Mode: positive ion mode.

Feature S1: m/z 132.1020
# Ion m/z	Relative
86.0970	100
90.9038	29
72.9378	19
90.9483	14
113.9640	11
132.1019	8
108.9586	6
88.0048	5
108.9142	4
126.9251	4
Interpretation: [M+H]+ of C6H13NO2; a weak lead is Leucine, CC(C)CC(N)C(=O)O or something close to it. Class: Carboxylic acids and derivatives. It comes off at 356 s.
Structure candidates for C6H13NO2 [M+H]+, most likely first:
- Leucine, CC(C)CC(N)C(=O)O: 0.67
- Isoleucine, CCC(C)C(N)C(=O)O: 0.06
- something else: 0.27

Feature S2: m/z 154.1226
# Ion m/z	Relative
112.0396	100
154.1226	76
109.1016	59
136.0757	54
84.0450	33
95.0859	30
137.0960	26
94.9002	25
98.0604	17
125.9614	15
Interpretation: Main product ions: 137.0960 C9H13O+, 109.1016 C8H13+, 98.0604 C5H8NO+, 95.0859 C7H11+, 84.0450 C4H6NO+. Composition C9H16NO+; not identified further. It comes off at 357 s.

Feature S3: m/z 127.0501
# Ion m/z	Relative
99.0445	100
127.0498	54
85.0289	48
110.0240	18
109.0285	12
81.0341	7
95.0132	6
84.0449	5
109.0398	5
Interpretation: Peaks explained: 110.0240 C5H4NO2+, 109.0398 C5H5N2O+, 85.0289 C4H5O2+, 84.0449 C4H6NO+. Likely formula C5H6N2O2 ([M+H]+, ion C5H7N2O2+). It comes off at 358 s.

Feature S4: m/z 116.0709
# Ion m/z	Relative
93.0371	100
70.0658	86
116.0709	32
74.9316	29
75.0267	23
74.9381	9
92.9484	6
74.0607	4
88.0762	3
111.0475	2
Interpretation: Composition C5H10NO2+; not identified further. Some main peaks are unassigned, so the spectrum may be mixed. It comes off at 358 s.

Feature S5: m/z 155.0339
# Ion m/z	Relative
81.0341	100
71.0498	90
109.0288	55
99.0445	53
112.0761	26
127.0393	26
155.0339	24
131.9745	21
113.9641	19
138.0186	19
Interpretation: Likely formula C7H6O4 ([M+H]+, ion C7H7O4+). This scan alone may not settle the call. It comes off at 360 s.
Structure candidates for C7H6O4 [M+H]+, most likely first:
- patulin, O=C1C=C2C(=CCOC2O)O1: 0.31
- neopatulin, O=C1C=C2COC(O)C=C2O1: 0.04
- something else: 0.65

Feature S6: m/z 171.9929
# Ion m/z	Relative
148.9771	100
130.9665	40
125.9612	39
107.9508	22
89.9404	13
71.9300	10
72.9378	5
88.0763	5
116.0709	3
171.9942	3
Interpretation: Reads as inorganic or metal-containing ion. It comes off at 360 s.

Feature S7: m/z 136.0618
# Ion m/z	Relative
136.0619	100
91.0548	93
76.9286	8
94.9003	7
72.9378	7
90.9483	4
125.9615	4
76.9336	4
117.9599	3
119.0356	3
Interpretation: Composition C5H6N5+; not identified further. It comes off at 361 s.

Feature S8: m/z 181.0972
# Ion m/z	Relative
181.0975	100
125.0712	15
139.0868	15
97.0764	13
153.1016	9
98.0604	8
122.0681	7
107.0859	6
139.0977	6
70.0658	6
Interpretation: Assigned ions: 153.1016 C8H13N2O+, 139.0868 C7H11N2O+, 125.0712 C6H9N2O+, 107.0859 C8H11+, 98.0604 C5H8NO+, 97.0764 C5H9N2+. Tentative composition C9H13N2O2+. It comes off at 361 s.

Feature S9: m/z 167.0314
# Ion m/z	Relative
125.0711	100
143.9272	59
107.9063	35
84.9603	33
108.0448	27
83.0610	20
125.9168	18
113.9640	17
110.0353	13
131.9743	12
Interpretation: Composition C6H8NaO4+; not identified further. Another ion of the same compound would help confirm this. Some main peaks are unassigned, so the spectrum may be mixed. It comes off at 362 s.

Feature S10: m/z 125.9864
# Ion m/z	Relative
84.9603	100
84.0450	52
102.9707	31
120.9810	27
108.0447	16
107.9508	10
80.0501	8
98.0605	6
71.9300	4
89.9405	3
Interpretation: Reads as calcium adduct ion (CaC3H4NO2+). It comes off at 364 s.

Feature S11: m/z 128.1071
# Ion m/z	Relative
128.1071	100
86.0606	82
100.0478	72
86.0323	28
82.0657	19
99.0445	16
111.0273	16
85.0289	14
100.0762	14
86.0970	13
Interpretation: Assigned ions: 100.0762 C5H10NO+, 86.0606 C4H8NO+, 82.0657 C5H8N+. Likely formula C7H13NO ([M+H]+, ion C7H14NO+). It comes off at 364 s.

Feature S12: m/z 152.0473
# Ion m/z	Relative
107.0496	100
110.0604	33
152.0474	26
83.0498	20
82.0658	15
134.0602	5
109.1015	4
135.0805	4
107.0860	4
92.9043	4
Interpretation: By mass alone: 107.0496 C7H7O+, 83.0498 C5H7O+. It comes off at 364 s.

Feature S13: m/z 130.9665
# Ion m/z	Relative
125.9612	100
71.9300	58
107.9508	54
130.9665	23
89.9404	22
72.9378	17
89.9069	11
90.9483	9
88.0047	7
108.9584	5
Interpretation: Reads as inorganic or metal-containing ion. It comes off at 365 s.

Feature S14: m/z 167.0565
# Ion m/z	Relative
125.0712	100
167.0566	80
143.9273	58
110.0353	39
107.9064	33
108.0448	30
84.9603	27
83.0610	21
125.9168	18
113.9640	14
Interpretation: Main product ions: 110.0353 C4H4N3O+, 83.0610 C4H7N2+. Likely formula C6H6N4O2 ([M+H]+, ion C6H7N4O2+). Some main peaks are unassigned, so the spectrum may be mixed. It comes off at 365 s.

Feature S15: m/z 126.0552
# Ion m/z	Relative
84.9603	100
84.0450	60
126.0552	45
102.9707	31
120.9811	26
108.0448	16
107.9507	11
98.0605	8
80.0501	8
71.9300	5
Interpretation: Fragment formulas: 108.0448 C6H6NO+, 98.0605 C5H8NO+, 84.0450 C4H6NO+. Composition C6H8NO2+; not identified further. It comes off at 366 s.

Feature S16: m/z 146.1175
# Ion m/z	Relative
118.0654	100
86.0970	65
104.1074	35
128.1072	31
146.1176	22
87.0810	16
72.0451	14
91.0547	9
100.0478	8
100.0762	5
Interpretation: Composition C7H16NO2+; not identified further. It comes off at 367 s.

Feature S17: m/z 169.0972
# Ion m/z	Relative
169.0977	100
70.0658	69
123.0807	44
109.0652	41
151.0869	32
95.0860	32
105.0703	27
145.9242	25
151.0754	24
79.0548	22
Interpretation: Main product ions: 151.0869 C8H11N2O+, 109.0652 C7H9O+, 95.0860 C7H11+, 70.0658 C4H8N+. Likely formula C8H12N2O2 ([M+H]+, ion C8H13N2O2+). It comes off at 368 s.
Structure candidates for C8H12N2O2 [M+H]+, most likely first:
- Cyclo(-Ala-Pro), CC1N=C(O)C2CCCN2C1=O: 0.26
- N-prop-2-enoylpyrrolidine-2-carboxamide, C=CC(=O)NC(=O)C1CCCN1: 0.05
- something else: 0.69

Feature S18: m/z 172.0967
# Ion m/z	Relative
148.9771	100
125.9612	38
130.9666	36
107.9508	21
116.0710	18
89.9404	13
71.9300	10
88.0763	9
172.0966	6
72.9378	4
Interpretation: Composition C8H14NO3+; not identified further. This scan alone may not settle the call. Some main peaks are unassigned, so the spectrum may be mixed. It comes off at 368 s.

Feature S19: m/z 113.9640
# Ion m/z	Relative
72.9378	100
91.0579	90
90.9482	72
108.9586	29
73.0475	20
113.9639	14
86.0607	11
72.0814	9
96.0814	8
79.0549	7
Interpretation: Reads as iron adduct ion (FeC2H4NO+). It comes off at 370 s.

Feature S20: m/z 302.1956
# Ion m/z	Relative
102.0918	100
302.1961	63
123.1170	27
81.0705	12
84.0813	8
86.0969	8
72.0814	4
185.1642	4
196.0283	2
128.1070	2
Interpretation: Assigned ions: 123.1170 C9H15+, 102.0918 C5H12NO+, 86.0969 C5H12N+, 84.0813 C5H10N+, 81.0705 C6H9+, 72.0814 C4H10N+. Tentatively CC1(C)CC(OC(=O)CCC(=O)O)CC(C)(C)N1CCO (C15H27NO5, [M+H]+). It comes off at 372 s.
Structure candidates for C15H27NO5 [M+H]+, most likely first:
- CC1(C)CC(OC(=O)CCC(=O)O)CC(C)(C)N1CCO: 0.64
- CC1(C)CC(O)CC(C)(C)N1CCOC(=O)CCC(=O)O: 0.05
- CCON1C(C)(C)CC(OC(=O)CCC(=O)O)CC1(C)C: 0.04
- CC(O)N1C(C)(C)CC(OC(=O)CCC(=O)O)CC1(C)C: 0.03
- something else: 0.24

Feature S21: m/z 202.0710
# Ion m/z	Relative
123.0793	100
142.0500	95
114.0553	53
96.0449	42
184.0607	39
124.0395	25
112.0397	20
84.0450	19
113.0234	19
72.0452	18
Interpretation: Fragment formulas: 142.0500 C6H8NO3+, 114.0553 C5H8NO2+. Composition C8H12NO5+; not identified further. It comes off at 372 s.
Structure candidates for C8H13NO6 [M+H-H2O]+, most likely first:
- CC(=O)NC1C(=O)OC(CO)C(O)C1O: 0.08
- CC(=O)NC(C=O)C(O)C(=O)C(O)CO (in silico): 0.03
- something else: 0.89

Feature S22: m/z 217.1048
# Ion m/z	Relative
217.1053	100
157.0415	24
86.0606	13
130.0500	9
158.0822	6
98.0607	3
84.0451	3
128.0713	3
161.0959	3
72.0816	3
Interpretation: By mass alone: 98.0607 C5H8NO+, 86.0606 C4H8NO+. It comes off at 373 s.

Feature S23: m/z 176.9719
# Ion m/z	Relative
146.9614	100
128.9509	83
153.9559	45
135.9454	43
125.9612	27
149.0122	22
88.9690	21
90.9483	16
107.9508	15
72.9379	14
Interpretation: Reads as inorganic or metal-containing ion. It comes off at 374 s.

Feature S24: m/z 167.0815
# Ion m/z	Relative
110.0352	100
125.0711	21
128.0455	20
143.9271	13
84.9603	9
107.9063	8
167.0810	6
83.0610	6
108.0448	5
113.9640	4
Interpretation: Peaks explained: 125.0711 C6H9N2O+, 83.0610 C4H7N2+. Tentative composition C8H11N2O2+. It comes off at 375 s.

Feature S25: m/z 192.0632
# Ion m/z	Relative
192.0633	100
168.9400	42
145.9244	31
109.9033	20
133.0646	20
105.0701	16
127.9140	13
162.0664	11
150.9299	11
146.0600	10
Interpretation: Composition C8H11NNaO3+; not identified further. Another ion of the same compound would help confirm this. It comes off at 376 s.

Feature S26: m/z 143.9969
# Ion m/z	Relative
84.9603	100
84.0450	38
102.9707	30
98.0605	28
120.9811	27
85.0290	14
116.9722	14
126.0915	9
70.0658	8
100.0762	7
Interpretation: Reads as inorganic or metal-containing ion. This scan alone may not settle the call. It comes off at 376 s.

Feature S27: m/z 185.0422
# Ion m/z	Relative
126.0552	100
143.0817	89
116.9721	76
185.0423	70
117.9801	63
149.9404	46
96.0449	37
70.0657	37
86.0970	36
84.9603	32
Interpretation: Reads as inorganic or metal-containing ion. This scan alone may not settle the call. It comes off at 377 s.

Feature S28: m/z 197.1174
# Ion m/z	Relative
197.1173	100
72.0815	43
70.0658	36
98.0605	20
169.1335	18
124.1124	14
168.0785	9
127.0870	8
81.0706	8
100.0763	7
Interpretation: By mass alone: 127.0870 C6H11N2O+, 124.1124 C8H14N+. It comes off at 377 s.

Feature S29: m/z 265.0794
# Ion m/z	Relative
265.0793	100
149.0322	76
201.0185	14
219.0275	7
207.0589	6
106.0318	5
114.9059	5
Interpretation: Peaks explained: 219.0275 C9H8NaO5+, 149.0322 C5H6N2NaO2+. [M+Na]+ of C10H14N2O5, probably Thymidine, Cc1cn(C2CC(O)C(CO)O2)c(=O)[nH]c1=O. Class: Pyrimidine nucleosides. It comes off at 377 s.
Structure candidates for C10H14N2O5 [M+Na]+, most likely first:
- Thymidine, Cc1cn(C2CC(O)C(CO)O2)c(=O)[nH]c1=O: 0.73
- something else: 0.27

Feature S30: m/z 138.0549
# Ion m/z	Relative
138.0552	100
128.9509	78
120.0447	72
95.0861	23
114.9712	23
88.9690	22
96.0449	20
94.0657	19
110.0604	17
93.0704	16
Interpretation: Composition C7H8NO2+; not identified further. It comes off at 379 s.

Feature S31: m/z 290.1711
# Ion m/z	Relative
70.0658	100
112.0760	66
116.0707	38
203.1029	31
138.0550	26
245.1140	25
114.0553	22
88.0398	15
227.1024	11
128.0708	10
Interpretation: Fragments: 116.0707 C5H10NO2+, 112.0760 C6H10NO+, 70.0658 C4H8N+. Tentative composition C12H24N3O5+. It comes off at 379 s.

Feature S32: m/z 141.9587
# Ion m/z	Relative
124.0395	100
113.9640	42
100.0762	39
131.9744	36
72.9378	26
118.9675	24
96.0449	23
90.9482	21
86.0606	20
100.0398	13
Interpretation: Reads as inorganic or metal-containing ion. This scan alone may not settle the call. It comes off at 380 s.

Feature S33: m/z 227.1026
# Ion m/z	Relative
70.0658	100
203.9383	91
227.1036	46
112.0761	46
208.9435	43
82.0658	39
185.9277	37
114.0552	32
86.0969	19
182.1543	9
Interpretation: Assigned ions: 112.0761 C6H10NO+, 82.0658 C5H8N+, 70.0658 C4H8N+. Tentative composition C10H15N2O4+. It comes off at 380 s.

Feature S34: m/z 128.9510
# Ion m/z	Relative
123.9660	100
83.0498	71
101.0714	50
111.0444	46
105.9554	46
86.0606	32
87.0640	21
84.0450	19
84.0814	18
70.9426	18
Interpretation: Not annotated. It comes off at 381 s.

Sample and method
Organism or sample type: Streptomyces scabies
Mass spectrometer: Q Exactive
Extract: methanol
Medium: YMS
Genotype: wild type
Data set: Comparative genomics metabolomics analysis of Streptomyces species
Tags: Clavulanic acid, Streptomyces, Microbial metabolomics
